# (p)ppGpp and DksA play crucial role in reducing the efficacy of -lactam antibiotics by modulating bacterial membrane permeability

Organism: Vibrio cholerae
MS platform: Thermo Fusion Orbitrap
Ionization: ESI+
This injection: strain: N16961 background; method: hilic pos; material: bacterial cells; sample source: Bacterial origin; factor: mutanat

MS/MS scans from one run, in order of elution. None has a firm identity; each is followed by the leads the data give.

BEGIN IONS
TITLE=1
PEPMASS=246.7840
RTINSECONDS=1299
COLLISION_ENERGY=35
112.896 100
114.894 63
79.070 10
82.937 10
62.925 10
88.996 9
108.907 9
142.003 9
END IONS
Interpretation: Likely inorganic or metal-containing ion. This scan alone may not settle the call. Confidence 0.78.

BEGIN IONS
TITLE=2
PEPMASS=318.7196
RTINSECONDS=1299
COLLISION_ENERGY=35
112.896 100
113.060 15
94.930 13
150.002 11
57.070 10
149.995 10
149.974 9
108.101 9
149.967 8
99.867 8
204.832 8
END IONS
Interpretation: Likely inorganic or metal-containing ion. Confidence 0.80. The spectrum may be mixed.

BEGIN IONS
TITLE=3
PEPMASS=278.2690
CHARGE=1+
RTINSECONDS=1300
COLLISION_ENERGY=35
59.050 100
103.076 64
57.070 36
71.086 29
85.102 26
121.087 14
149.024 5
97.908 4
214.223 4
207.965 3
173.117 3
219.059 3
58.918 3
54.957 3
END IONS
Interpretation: Tentatively 1-[2-(2-methoxyethoxy)ethoxy]decane, CCCCCCCCCCOCCOCCOC or a related isomer (C15H32O3, [M+NH4]+). Likely class: Organooxygen compounds. Confidence 0.52.
Candidates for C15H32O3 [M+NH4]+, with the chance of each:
- 1-[2-(2-methoxyethoxy)ethoxy]decane, CCCCCCCCCCOCCOCCOC, p=52%
- 2-(1-decoxypropan-2-yloxy)ethanol, CCCCCCCCCCOCC(C)OCCO, p=4%
- something else, p=44%
Peak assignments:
- 121.087: C5H13O3+
- 103.076: C5H11O2+
- 85.102: C6H13+
- 71.086: C5H11+
- 59.050: C3H7O+
- 57.070: C4H9+
